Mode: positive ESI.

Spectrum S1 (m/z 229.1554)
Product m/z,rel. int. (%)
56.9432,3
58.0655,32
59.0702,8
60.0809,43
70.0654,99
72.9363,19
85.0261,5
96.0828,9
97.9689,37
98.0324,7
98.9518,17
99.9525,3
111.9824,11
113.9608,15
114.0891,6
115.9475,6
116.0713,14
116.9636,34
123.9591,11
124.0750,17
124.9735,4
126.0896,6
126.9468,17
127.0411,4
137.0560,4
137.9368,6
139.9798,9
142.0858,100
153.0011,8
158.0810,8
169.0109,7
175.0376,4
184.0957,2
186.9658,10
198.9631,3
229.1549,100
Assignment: Ion C11H21N2O3+, likely [M+H]+ of C11H20N2O3; structure open. Estimated probability 0.77. Eluted at 0.9 min.
Peak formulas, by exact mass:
58.0655 C3H8N+
60.0809 C3H10N+
70.0654 C4H8N+
116.0713 C5H10NO2+
142.0858 C7H12NO2+
158.0810 C7H12NO3+
229.1549 C11H21N2O3+ precursor

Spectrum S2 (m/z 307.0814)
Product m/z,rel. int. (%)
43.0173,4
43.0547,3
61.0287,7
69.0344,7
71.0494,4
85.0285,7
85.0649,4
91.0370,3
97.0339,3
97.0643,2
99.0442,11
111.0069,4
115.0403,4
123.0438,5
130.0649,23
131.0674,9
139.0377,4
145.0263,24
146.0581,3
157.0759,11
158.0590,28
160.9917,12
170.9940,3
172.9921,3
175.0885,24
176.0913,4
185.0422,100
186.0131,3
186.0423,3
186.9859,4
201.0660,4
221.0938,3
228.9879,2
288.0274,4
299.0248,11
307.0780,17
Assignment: Neutral losses: C6H10O5 to 145.0263. Low-mass fragments fit 157.0759 C10H9N2+, 130.0649 C9H8N+, 85.0285 C4H5O2+, 69.0344 C4H5O+, 61.0287 C2H5O2+. Eluted at 3.1 min.

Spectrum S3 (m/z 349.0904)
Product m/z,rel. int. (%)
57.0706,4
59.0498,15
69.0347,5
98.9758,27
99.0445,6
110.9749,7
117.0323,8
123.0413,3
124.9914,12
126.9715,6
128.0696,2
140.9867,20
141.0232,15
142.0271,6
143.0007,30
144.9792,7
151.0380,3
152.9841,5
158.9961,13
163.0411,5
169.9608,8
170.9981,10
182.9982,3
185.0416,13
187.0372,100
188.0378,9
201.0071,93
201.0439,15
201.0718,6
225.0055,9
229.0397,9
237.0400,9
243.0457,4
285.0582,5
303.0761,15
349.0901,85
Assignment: Ion formula C15H18NaO8+; adduct and structure open. A better scan would help confirm this. Much of the strong signal is not assigned to this ion. Eluted at 3.0 min.

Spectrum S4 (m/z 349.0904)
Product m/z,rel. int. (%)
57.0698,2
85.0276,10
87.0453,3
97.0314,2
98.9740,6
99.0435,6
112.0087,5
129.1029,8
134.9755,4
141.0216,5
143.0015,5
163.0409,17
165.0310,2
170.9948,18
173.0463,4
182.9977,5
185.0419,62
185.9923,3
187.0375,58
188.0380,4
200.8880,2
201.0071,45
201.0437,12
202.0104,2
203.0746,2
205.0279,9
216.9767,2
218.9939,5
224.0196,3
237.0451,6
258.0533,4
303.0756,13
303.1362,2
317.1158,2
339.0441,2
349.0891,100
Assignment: Neutral losses: C6H10O5 to 187.0375. Low-mass fragments fit 129.1029 C6H13N2O+. Eluted at 3.0 min.

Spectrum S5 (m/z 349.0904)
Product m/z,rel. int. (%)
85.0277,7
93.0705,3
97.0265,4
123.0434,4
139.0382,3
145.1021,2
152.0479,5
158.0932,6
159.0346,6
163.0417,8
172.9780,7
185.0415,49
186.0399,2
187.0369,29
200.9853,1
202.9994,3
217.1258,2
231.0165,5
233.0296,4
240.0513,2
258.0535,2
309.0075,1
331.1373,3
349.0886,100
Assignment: Ion C15H18NaO8+, likely [M+Na]+ of C15H18O8; structure open. Estimated probability 0.87. Eluted at 2.8 min.
Candidates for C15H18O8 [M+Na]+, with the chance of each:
0.13 O=C(O)C=Cc1ccccc1OC1OC(CO)C(O)C(O)C1O
0.07 O=C(O)C=Cc1ccc(OC2OC(CO)C(O)C(O)C2O)cc1
0.06 O=C(C=C(O)c1ccccc1)OC1OC(CO)C(O)C(O)C1O
0.74 none of these
Peak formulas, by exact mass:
85.0277 C4H5O2+
93.0705 C7H9+
97.0265 C3H6NaO2+
123.0434 C7H7O2+
145.1021 C11H13+
185.0415 C6H10NaO5+
187.0369 C9H8NaO3+
233.0296 C8H9O8+
349.0886 C15H18NaO8+ precursor

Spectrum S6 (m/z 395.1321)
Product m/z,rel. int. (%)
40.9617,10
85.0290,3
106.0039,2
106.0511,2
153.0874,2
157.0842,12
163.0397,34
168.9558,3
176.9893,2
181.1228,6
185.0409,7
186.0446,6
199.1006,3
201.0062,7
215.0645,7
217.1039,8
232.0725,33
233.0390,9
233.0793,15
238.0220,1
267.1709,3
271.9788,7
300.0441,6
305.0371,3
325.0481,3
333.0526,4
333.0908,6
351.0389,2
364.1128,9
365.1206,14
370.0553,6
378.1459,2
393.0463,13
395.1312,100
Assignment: Likely Syringin, COc1cc(C=CCO)cc(OC)c1OC1OC(CO)C(O)C(O)C1O or a close isomer (C17H24O9, [M+Na]+). Estimated probability 0.76. Eluted at 2.9 min.
Candidates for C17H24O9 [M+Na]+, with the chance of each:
0.26 Syringin, COc1cc(C=CCO)cc(OC)c1OC1OC(CO)C(O)C(O)C1O
0.08 COc1cc(C=CCO)cc(CO)c1OC1OC(CO)C(O)C(O)C1O
0.66 none of these
Peak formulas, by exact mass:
85.0290 C4H5O2+
157.0842 C6H14NaO3+
163.0397 C9H7O3+
181.1228 C11H17O2+
217.1039 C8H18NaO5+
232.0725 C11H13NaO4+•
233.0793 C11H14NaO4+
300.0441 C10H13NaO9+•
364.1128 C16H21NaO8+•
365.1206 C16H22NaO8+
395.1312 C17H24NaO9+ precursor

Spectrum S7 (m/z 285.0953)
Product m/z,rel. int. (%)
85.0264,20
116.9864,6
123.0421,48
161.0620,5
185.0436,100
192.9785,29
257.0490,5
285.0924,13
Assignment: Neutral losses: C6H10O5 to 123.0421. Formula candidates: C11H18NaO7+ (score 0.20, explains 63%). Eluted at 2.7 min.

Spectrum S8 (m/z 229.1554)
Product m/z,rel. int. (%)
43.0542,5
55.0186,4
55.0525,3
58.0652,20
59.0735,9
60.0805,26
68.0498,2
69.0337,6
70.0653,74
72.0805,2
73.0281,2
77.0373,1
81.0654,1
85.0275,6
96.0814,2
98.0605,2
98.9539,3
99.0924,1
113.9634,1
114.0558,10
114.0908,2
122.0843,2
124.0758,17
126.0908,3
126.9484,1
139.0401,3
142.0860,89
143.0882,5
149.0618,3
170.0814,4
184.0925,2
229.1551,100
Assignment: Tentatively Tmap, CC(C(=O)N1CCCC1C(=O)[O-])[N+](C)(C)C (C11H21N2O3, [M]+). Estimated probability 0.69. Eluted at 0.6 min.
Candidates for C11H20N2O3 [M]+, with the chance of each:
0.69 Tmap, CC(C(=O)N1CCCC1C(=O)[O-])[N+](C)(C)C
0.31 none of these
Peak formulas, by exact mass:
43.0542 C3H7+
55.0186 C3H3O+
58.0652 C3H8N+
60.0805 C3H10N+
69.0337 C4H5O+
70.0653 C4H8N+
114.0558 C5H8NO2+
124.0758 C7H10NO+
142.0860 C7H12NO2+
170.0814 C8H12NO3+
229.1551 C11H21N2O3+ precursor

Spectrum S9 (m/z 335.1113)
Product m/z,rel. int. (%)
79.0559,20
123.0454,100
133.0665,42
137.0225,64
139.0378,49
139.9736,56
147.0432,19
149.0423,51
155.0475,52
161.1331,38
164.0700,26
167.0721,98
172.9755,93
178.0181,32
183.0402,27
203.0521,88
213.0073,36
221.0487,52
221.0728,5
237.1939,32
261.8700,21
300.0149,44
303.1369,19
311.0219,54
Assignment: Neutral losses: C6H12O6 to 155.0475. Low-mass fragments fit 161.1331 C12H17+. Eluted at 3.1 min.

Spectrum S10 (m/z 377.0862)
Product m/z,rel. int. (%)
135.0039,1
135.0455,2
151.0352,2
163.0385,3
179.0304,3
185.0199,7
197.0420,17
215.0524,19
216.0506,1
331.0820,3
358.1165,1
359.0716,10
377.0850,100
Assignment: Ion formula probably C16H18NaO9+. The call may need more than this one scan. Estimated probability 0.64. Eluted at 3.0 min.
Peak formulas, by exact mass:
163.0385 C9H7O3+
197.0420 C7H10NaO5+
215.0524 C7H12NaO6+
377.0850 C16H18NaO9+ precursor

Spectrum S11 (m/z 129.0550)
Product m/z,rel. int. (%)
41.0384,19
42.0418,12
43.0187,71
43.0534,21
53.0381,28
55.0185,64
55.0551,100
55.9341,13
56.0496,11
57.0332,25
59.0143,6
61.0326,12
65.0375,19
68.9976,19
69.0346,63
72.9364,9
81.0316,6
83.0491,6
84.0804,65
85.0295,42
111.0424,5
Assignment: Neutral losses: C2H4O2 to 69.0346, CH2O2 + H2O to 65.0375, C2H2O3 to 55.0551, C3H2O3 to 43.0534. Low-mass fragments fit 85.0295 C4H5O2+, 69.0346 C4H5O+, 57.0332 C3H5O+, 56.0496 C3H6N+, 55.0551 C4H7+, 55.0185 C3H3O+, 53.0381 C4H5+, 43.0534 C3H7+, 43.0187 C2H3O+, 41.0384 C3H5+. Eluted at 0.5 min.

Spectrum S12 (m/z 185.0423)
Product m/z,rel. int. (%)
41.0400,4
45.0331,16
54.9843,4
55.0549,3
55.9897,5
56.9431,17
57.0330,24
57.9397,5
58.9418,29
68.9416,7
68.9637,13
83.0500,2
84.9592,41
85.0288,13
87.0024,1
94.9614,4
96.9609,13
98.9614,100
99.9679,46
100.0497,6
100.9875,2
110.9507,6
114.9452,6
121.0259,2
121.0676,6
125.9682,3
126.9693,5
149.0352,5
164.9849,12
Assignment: Low-mass fragments fit 85.0288 C4H5O2+, 57.0330 C3H5O+, 45.0331 C2H5O+. Eluted at 2.2 min.

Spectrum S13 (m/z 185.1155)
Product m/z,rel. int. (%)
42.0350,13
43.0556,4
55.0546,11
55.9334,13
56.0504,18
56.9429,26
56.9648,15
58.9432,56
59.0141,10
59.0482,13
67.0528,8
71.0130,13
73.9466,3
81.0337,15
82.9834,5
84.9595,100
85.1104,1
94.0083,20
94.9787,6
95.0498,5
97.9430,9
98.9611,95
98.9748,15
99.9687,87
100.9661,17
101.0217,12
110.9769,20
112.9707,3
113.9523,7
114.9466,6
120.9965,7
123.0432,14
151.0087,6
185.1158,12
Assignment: No confident match or formula. Eluted at 2.6 min.

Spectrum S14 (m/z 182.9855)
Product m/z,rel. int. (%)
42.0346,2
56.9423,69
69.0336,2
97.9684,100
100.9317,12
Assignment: Probably not a sample metabolite as such: iron adduct ion, FeC5H7N2O2+. Estimated probability 0.81. Eluted at 1.8 min.

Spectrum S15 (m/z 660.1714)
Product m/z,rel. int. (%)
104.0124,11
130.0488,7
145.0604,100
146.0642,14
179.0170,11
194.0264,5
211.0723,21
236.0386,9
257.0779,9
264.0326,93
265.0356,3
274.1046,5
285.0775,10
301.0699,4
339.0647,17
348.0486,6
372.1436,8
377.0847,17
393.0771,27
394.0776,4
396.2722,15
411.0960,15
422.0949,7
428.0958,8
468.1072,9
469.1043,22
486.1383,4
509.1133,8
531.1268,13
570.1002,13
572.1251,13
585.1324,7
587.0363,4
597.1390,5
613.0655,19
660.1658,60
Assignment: Neutral losses: C5H7NO3 to 531.1268. Low-mass fragments fit 145.0604 C5H9N2O3+. Eluted at 2.9 min.

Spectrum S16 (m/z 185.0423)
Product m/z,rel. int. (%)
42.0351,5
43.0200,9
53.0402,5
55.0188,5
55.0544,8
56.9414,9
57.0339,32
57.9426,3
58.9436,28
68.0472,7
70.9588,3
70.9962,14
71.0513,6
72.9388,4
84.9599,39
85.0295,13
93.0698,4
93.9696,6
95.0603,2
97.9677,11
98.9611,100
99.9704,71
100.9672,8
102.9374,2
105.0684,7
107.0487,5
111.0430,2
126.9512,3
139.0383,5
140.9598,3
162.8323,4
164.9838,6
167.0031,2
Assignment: Low-mass fragments fit 85.0295 C4H5O2+, 57.0339 C3H5O+, 55.0544 C4H7+, 55.0188 C3H3O+. Eluted at 2.1 min.

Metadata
This injection: run type: pooled QC; method: positive ESI, C18, iterative data-dependent MS/MS, collision energy 20 eV
Title: Apple Fruit Methanolic Extraction of Metabolites - Data Dependent LC-MSMS
